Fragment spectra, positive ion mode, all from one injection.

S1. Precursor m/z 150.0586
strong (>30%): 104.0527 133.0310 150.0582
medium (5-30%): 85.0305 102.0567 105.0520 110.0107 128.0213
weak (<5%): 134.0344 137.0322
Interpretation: Losses from the precursor: NH3 to 133.0310, CH2O2 to 104.0527. Tentative formulas, best first: C5H12NO2S+, score 0.74. If right, neutral C5H11NO2S, [M+H]+. If C5H12NO2S+: main product ions: 133.0310 C5H9O2S+, 104.0527 C4H10NS+. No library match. tR 0.4 min.

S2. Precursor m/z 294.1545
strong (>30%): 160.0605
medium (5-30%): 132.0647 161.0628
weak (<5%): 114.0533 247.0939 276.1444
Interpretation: Likely formula C12H23NO7 ([M+H]+, ion C12H24NO7+). Class: Carboxylic acids and derivatives. Confidence 0.77. tR 0.4 min.
Fragment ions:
  132.0647: C5H10NO3+
  160.0605: C6H10NO4+
  276.1444: C12H22NO6+ (H2O lost)

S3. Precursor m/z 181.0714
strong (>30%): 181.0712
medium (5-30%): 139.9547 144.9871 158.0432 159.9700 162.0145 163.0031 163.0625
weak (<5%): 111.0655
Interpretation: Tentative composition C7H9N4O2+. A better scan would help confirm this. tR 1.2 min.

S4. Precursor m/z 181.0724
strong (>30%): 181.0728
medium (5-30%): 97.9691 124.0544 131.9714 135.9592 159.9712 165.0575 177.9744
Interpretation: Composition C7H9N4O2+; not identified further. A better scan would help confirm this. tR 1.7 min.

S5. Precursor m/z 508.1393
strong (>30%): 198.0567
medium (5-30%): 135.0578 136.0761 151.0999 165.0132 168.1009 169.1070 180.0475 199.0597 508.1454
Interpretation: Tentative composition C22H26N3O9S+. Confidence 0.54. tR 2.2 min.
Structure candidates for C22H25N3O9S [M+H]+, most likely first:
  COc1c(C)cnc(CS(=O)c2nc3ccc(OC4OC(C(=O)O)C(O)C(O)C4O)cc3[nH]2)c1C (in silico), p=0.14
  not listed, p=0.86
Fragment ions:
  135.0578: C4H11N2OS+
  136.0761: C8H10NO+
  168.1009: C9H14NO2+
  180.0475: C9H10NOS+

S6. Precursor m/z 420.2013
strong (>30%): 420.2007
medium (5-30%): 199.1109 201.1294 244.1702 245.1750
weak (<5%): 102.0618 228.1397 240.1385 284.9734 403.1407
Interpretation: [M+H]+ of C22H29NO7; a weak lead is O=C(O)C1OC(Oc2ccc3c(c2)C24CCCCC2C(C3)NCC4)C(O)C(O)C1O or something close to it. Class: Morphinans. Confidence 0.63. tR 2.2 min.
Structure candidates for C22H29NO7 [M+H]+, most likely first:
  O=C(O)C1OC(Oc2ccc3c(c2)C24CCCCC2C(C3)NCC4)C(O)C(O)C1O, p=0.63
  O=C(O)C1OC(Oc2ccc3c(c2)C24CCNC(CC2)CC4CC3)C(O)C(O)C1O, p=0.04
  not listed, p=0.33
Fragment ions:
  199.1109: C14H15O+
  201.1294: C14H17O+
  228.1397: C15H18NO+
  240.1385: C16H18NO+
  244.1702: C16H22NO+
  420.2007: C22H30NO7+ (precursor)

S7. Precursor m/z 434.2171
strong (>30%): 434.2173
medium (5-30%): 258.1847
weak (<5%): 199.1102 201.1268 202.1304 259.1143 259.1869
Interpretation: [M+H]+ of C23H31NO7; a weak lead is dextrorphan O-glucuronide, CN1CCC23CCCCC2C1Cc1ccc(OC2OC(C(=O)O)C(O)C(O)C2O)cc13 or something close to it. Class: Morphinans. Confidence 0.68. tR 2.2 min.
Structure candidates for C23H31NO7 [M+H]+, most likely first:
  dextrorphan O-glucuronide, CN1CCC23CCCCC2C1Cc1ccc(OC2OC(C(=O)O)C(O)C(O)C2O)cc13, p=0.68
  C[N+]1(C2OC(C(=O)[O-])C(O)C(O)C2O)CCC23CCCCC2C1Cc1ccc(O)cc13 (in silico), p=0.03
  not listed, p=0.29
Fragment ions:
  199.1102: C14H15O+
  201.1268: C14H17O+
  258.1847: C17H24NO+
  434.2173: C23H32NO7+ (precursor)

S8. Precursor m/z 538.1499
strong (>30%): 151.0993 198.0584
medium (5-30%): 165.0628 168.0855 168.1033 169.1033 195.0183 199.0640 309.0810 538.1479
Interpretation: Tentative formulas, best first: C23H28N3O10S+, score 0.16. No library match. tR 2.2 min.

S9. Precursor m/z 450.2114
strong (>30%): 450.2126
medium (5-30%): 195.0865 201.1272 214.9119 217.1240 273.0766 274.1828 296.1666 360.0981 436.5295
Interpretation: Tentative composition C23H32NO8+. A better scan would help confirm this. Confidence 0.72. tR 2.3 min.
Structure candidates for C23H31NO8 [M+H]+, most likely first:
  CN1CCC23CCCCC2C1C(O)c1ccc(OC2OC(C(=O)O)C(O)C(O)C2O)cc13, p=0.08
  COc1cc(C=C2CCCCC2N2CCC2)ccc1OC1OC(C(=O)O)C(O)C(O)C1O, p=0.03
  not listed, p=0.89
Fragment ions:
  195.0865: C7H15O6+
  201.1272: C14H17O+
  217.1240: C14H17O2+
  273.0766: C15H13O5+
  274.1828: C17H24NO2+
  450.2126: C23H32NO8+ (precursor)

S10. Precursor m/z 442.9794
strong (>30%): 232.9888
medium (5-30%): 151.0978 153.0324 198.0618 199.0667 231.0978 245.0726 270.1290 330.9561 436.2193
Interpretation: Likely inorganic or metal-containing ion. A better scan would help confirm this. Confidence 0.51. tR 2.3 min.

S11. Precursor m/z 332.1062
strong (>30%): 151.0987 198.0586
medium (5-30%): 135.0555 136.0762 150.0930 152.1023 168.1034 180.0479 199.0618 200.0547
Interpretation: [M+H]+ of C16H17N3O3S, probably COc1c(C)cnc(CS(=O)c2nc3ccc(O)cc3[nH]2)c1C. Class: Benzimidazoles. Confidence 0.74. tR 2.4 min.
Structure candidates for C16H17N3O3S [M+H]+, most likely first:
  COc1c(C)cnc(CS(=O)c2nc3ccc(O)cc3[nH]2)c1C, p=0.74
  COc1c(C)cnc(CS(=O)c2nc3c([nH]2)C=CCC3=O)c1C, p=0.03
  not listed, p=0.23
Fragment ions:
  135.0555: C7H7N2O+ (*c1nc2ccc(O)cc2[nH]1)
  136.0762: C8H10NO+ (*c1ncc(C)c(OC)c1C)
  168.1034: C9H14NO2+
  180.0479: C9H10NOS+
  198.0586: C9H12NO2S+ (*S(=O)Cc1ncc(C)c(OC)c1C)
  200.0547: C12H10NS+

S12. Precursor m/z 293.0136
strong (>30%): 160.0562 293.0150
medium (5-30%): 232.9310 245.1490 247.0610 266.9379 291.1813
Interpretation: Composition C9H10N4NaO2S2+; not identified further. Another ion of the same compound would help confirm this. tR 2.5 min.

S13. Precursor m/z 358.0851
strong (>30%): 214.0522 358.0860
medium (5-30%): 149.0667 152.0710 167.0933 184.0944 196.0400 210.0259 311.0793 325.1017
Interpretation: Tentative composition C17H16N3O4S+. Confidence 0.66. tR 2.6 min.
Fragment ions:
  152.0710: C8H10NO2+
  214.0522: C9H12NO3S+
  358.0860: C17H16N3O4S+ (precursor)

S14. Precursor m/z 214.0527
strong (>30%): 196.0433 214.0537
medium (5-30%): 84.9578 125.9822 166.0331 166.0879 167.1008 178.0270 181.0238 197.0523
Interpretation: Likely formula C9H11NO3S ([M+H]+, ion C9H12NO3S+). A better scan would help confirm this. Confidence 0.88. tR 2.6 min.
Structure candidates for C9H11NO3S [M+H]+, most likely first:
  COc1cc2c(cc1OC)S(=O)CN2 (in silico), p=0.17
  not listed, p=0.83
Fragment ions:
  166.0331: C8H8NOS+ (CH4O2 lost)
  196.0433: C9H10NO2S+ (H2O lost)
  214.0537: C9H12NO3S+ (precursor)

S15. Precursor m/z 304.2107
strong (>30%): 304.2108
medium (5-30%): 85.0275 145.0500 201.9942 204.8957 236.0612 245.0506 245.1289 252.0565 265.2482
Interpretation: Composition C15H30NO5+; not identified further. A better scan would help confirm this. tR 2.7 min.

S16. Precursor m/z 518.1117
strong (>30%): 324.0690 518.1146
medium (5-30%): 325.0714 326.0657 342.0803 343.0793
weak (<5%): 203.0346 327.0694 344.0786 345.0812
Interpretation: [M+H]+ of C24H21ClFN3O7; a weak lead is 1-hydroxymidazolam beta-glucuronide, O=C(O)C1OC(OCc2ncc3n2-c2ccc(Cl)cc2C(c2ccccc2F)=NC3)C(O)C(O)C1O or something close to it. Class: Benzodiazepines. Confidence 0.64. tR 2.9 min.
Structure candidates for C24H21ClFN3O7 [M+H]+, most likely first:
  1-hydroxymidazolam beta-glucuronide, O=C(O)C1OC(OCc2ncc3n2-c2ccc(Cl)cc2C(c2ccccc2F)=NC3)C(O)C(O)C1O, p=0.64
  4-hydroxymidazolam beta-glucuronide, Cc1ncc2n1-c1ccc(Cl)cc1C(c1ccccc1F)=NC2OC1OC(C(=O)O)C(O)C(O)C1O, p=0.05
  not listed, p=0.31
Fragment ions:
  342.0803: C18H14ClFN3O+
  518.1146: C24H22ClFN3O7+ (precursor)

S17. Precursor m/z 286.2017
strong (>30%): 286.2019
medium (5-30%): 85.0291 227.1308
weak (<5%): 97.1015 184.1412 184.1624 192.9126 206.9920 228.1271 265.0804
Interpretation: Composition C15H28NO4+; not identified further. tR 2.9 min.

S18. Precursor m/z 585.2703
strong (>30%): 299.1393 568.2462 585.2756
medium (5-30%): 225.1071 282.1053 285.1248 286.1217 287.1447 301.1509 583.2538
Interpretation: Tentative composition C33H37N4O6+. Class: Tetrapyrroles and derivatives. Confidence 0.71. tR 2.9 min.
Structure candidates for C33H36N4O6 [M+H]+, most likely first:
  C=CC1=C(C)C(=O)NC1=Cc1[nH]c(Cc2[nH]c(C=C3NC(=O)C(C)=C3C=C)c(C)c2CCC(=O)O)c(CCC(=O)O)c1C, p=0.08
  C=Cc1c(Cc2[nH]c(C=C3NC(=O)C(CCC(=O)O)=C3C)c(C)c2C=C)[nH]c(C=C2NC(=O)C(CCC(=O)O)=C2C)c1C, p=0.03
  C=Cc1c(Cc2[nH]c(C=C3NC(=O)C(C)=C3CCC(=O)O)c(C)c2C=C)[nH]c(C=C2NC(=O)C(C)=C2CCC(=O)O)c1C, p=0.03
  not listed, p=0.86
Fragment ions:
  225.1071: C7H17N2O6+
  286.1217: C20H16NO+
  287.1447: C21H19O+
  568.2462: C33H34N3O6+ (NH3 lost)
  585.2756: C33H37N4O6+ (precursor)

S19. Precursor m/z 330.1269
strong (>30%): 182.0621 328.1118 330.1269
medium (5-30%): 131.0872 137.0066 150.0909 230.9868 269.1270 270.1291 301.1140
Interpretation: Composition C17H20N3O2S+; not identified further. tR 2.9 min.

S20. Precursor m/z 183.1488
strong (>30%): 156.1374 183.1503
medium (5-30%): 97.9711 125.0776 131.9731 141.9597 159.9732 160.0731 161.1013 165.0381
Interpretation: Likely formula C10H18N2O ([M+H]+, ion C10H19N2O+). Confidence 0.78. tR 3.0 min.
Fragment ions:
  156.1374: C9H18NO+ (HCN lost)
  183.1503: C10H19N2O+ (precursor)

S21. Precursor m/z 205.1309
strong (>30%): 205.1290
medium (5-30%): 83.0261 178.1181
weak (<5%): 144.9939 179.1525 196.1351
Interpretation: Composition C10H18N2NaO+; not identified further. A better scan would help confirm this. tR 3.0 min.

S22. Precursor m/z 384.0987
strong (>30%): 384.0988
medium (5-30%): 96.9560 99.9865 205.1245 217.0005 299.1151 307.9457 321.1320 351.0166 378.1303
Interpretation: Tentative composition C17H19N3NaO4S+. Another ion of the same compound would help confirm this. tR 3.0 min.

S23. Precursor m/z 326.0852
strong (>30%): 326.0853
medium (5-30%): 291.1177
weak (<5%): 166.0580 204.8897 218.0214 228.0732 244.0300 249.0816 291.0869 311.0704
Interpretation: Tentatively Midazolam, Cc1ncc2n1-c1ccc(Cl)cc1C(c1ccccc1F)=NC2 (C18H13ClFN3, [M+H]+). tR 3.1 min.

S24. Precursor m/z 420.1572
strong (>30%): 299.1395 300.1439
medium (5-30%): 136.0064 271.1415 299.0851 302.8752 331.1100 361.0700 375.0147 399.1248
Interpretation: Likely formula C20H25N3O5S ([M+H]+, ion C20H26N3O5S+). Confidence 0.72. tR 3.1 min.
Fragment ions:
  136.0064: C3H6NO3S+
  271.1415: C16H19N2O2+
  299.0851: C16H15N2O2S+
  331.1100: C17H19N2O3S+ (C3H7NO2 lost)

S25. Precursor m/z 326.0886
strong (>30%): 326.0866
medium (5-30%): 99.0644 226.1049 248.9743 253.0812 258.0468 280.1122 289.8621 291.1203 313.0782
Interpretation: Tentative composition C18H14ClFN3+. tR 3.1 min.

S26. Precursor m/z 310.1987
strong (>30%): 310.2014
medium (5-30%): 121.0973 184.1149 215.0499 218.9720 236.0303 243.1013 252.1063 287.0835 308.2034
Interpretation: Tentative composition C17H28NO4+. A better scan would help confirm this. tR 3.1 min.

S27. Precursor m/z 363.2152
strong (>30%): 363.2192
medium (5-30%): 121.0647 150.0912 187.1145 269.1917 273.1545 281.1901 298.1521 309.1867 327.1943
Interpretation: Losses from the precursor: 2 H2O to 327.1943. No formula scored well. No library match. tR 3.1 min.

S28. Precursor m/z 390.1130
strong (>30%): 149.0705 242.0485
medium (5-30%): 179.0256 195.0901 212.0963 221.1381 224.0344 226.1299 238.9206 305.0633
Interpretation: [M+H]+ of C18H19N3O5S, probably COC(=O)c1cnc(CS(=O)c2nc3ccc(OC)cc3[nH]2)c(C)c1OC. Class: Benzimidazoles. Confidence 0.73. tR 3.2 min.
Structure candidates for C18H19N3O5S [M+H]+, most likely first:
  COC(=O)c1cnc(CS(=O)c2nc3ccc(OC)cc3[nH]2)c(C)c1OC, p=0.73
  not listed, p=0.27
Fragment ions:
  149.0705: C8H9N2O+ (*c1nc2ccc(OC)cc2[nH]1)
  195.0901: C13H11N2+
  242.0485: C10H12NO4S+ (*S(=O)Cc1ncc(C(=O)OC)c(OC)c1C)

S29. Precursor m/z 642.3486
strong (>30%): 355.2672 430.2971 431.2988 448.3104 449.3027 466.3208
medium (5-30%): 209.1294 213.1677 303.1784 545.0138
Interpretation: Tentative composition C32H52NO12+. A better scan would help confirm this. Confidence 0.73. tR 3.2 min.
Structure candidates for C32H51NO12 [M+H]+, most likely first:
  CC(CCC(=O)NCC(=O)O)C1CCC2C3C(O)CC4CC(OC5OC(C(=O)O)C(O)C(O)C5O)CCC4(C)C3CC(O)C12C, p=0.24
  CC(CCC(=O)NCC(=O)O)C1CCC2C3CCC4CC(OC5OC(C(=O)O)C(O)C(O)C5O)CC(O)C4(C)C3CC(O)C12C, p=0.04
  not listed, p=0.72
Fragment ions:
  303.1784: C15H27O6+
  430.2971: C26H40NO4+
  431.2988: C23H43O7+
  449.3027: C30H41O3+
  466.3208: C26H44NO6+

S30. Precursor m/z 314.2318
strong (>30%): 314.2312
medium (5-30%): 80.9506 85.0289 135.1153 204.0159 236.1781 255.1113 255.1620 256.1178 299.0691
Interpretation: Composition C17H32NO4+; not identified further. A better scan would help confirm this. tR 3.4 min.

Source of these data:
Organism: Homo sapiens
Instrument: maXis
Preparation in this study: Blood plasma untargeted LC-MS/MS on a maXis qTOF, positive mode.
Time: 120 min after dosing
Material: blood plasma
Treatment: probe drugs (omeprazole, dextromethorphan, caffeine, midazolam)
Clinical group: after antibiotics
Method: LC-MS/MS positive mode maXis
Study: INN - Drug Metabolism Blood
